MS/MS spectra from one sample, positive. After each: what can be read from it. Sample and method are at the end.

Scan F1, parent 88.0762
53.0392 (2) <C4H5+ loss of H2O + NH3>
58.0658 (10) <C3H8N+ loss of CH2O>
60.0450 (3) <C2H6NO+ loss of C2H4>
60.0814 (5) <C3H10N+ loss of CO>
70.0657 (31) <C4H8N+ loss of H2O>
71.0497 (3) <C4H7O+ loss of NH3>
71.0605 (1)
71.0860 (1)
88.0760 (100) <C4H10NO+ (precursor)>
-> Likely formula C4H9NO ([M+H]+, ion C4H10NO+). Observed at 5279 s.
Chance of each structure for C4H9NO [M+H]+: 2-methylazetidin-2-ol, CC1(O)CCN1: 0.07 | 3-aminobut-3-en-2-ol, C=C(N)C(C)O: 0.05 | 1-imino-2-methylpropan-2-ol, CC(C)(O)C=N: 0.03 | not listed: 0.85

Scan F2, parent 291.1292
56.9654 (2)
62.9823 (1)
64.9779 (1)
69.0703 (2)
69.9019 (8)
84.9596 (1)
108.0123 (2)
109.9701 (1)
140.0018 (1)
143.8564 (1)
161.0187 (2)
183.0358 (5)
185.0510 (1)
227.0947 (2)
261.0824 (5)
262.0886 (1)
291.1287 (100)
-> Ion formula C20H20P+; adduct and structure open. Observed at 5283 s.

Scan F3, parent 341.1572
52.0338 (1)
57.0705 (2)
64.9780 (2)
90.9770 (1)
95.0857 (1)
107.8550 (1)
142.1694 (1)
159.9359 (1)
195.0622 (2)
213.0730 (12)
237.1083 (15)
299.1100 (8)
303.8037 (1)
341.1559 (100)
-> Mass differences fit C3H6 to 299.1100. Fragments with one fitting formula: 95.0857 C7H11+. Observed at 5288 s.

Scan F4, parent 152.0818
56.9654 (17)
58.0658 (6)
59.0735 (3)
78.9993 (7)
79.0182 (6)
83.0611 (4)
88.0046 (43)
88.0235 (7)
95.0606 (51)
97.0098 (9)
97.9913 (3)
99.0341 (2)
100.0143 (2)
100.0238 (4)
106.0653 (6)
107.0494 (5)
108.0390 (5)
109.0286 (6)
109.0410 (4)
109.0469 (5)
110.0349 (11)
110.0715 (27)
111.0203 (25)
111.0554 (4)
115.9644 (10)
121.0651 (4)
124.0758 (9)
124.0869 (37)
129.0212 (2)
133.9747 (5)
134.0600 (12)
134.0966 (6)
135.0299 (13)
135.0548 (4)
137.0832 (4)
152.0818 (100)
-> Ion formula probably C7H10N3O+. Observed at 5278 s.

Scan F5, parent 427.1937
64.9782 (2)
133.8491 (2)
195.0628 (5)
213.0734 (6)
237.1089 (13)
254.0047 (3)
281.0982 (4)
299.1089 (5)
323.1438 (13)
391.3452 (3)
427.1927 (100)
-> Likely formula C19H32O9 ([M+Na]+, ion C19H32NaO9+). Observed at 5270 s.

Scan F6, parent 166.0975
56.9655 (4)
120.0808 (17)
124.0869 (100) <C6H10N3+ loss of C2H2O>
125.0709 (6) <C6H9N2O+ loss of C2H3N>
142.9666 (5)
166.0975 (22) <C8H12N3O+ (precursor)>
-> Likely formula C8H11N3O ([M+H]+, ion C8H12N3O+). Class: Organonitrogen compounds. Observed at 5285 s.

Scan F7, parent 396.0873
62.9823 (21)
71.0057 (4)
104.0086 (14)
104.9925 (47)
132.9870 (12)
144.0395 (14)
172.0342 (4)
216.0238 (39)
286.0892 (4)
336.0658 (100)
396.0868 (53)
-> Mass differences fit C2H4O2 to 336.0658, C6H12O6 to 216.0238. Observed at 5274 s.

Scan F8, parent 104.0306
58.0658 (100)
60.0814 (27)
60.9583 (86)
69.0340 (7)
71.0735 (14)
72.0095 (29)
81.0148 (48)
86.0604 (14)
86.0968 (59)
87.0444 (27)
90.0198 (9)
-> No confident match or formula. Observed at 5279 s.

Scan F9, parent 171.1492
55.0549 (20) <C4H7+>
56.9654 (11)
69.8790 (9)
72.0449 (100) <C3H6NO+ loss of C6H13N>
83.0859 (22) <C6H11+ loss of C3H8N2O>
84.0447 (5) <C4H6NO+ loss of C5H13N>
84.9598 (6)
88.9529 (96)
89.0713 (81) <C3H9N2O+ loss of C6H10>
98.9757 (9)
106.9632 (6)
110.0125 (7)
119.0177 (8)
128.0228 (10)
129.9790 (7)
171.1488 (96) <C9H19N2O+ (precursor)>
-> Likely formula C9H18N2O ([M+H]+, ion C9H19N2O+). Observed at 5286 s.
Chance of each structure for C9H18N2O [M+H]+: 3-Cyclohexyl-1,1-dimethylurea, CN(C)C(=O)NC1CCCCC1: 0.28 | not listed: 0.72

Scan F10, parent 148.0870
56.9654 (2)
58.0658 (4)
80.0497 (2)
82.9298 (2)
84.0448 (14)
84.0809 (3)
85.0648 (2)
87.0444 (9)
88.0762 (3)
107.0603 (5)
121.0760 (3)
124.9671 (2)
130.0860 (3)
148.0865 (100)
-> Ion formula probably C8H10N3+. Possibly formed in the source. Observed at 5277 s.

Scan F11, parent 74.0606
56.0502 (77) <C3H6N+ loss of H2O>
57.0341 (29) <C3H5O+ loss of NH3>
57.0453 (6)
74.0605 (100) <C3H8NO+ (precursor)>
-> Ion formula probably C3H8NO+. Observed at 5275 s.
Chance of each structure for C3H7NO [M+H]+: 2-aminoprop-2-en-1-ol, C=C(N)CO: 0.15 | N-Methylacetamide, CNC(C)=O: 0.11 | Propanamide, CCC(N)=O: 0.09 | 3-aminoprop-2-en-1-ol, NC=CCO: 0.08 | Aminoacetone, CC(=O)CN: 0.07 | not listed: 0.50

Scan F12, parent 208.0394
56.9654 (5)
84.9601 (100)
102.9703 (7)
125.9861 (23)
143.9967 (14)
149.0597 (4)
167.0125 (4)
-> Likely inorganic or metal-containing ion. Observed at 5274 s.

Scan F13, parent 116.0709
56.9654 (3)
70.0656 (100) <C4H8N+ pyrrolinium (proline/pyrrolidine immonium)>
74.0969 (33)
74.9380 (6)
98.0715 (5)
116.0707 (20) <C5H10NO2+ (precursor)>
-> Likely Proline, O=C(O)C1CCCN1 (C5H9NO2, [M+H]+). Class: Carboxylic acids and derivatives. Observed at 5282 s.
Chance of each structure for C5H9NO2 [M+H]+: Proline, O=C(O)C1CCCN1: 0.81 | 2-(prop-1-enylamino)acetic acid, CC=CNCC(=O)O: 0.03 | not listed: 0.16

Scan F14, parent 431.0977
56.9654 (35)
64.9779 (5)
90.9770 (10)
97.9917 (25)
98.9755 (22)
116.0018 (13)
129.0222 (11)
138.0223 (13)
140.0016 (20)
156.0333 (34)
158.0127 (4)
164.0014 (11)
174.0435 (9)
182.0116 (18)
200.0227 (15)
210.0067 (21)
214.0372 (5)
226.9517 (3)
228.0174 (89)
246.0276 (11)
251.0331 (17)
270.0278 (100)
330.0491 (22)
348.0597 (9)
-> Reads as calcium adduct ion (CaC15H23N2O10+). Observed at 5282 s.

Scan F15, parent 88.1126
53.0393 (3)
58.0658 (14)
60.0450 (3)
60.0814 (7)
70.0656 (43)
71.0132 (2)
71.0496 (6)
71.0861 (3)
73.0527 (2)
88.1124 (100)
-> Likely formula C5H13N ([M+H]+, ion C5H14N+). Observed at 5288 s.

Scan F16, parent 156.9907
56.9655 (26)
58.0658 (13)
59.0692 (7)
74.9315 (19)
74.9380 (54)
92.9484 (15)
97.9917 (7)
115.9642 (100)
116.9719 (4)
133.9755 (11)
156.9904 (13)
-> Likely inorganic or metal-containing ion. Observed at 5278 s.

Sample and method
Mass spectrometer: Q Exactive Plus
This injection: run type: blank
Dataset: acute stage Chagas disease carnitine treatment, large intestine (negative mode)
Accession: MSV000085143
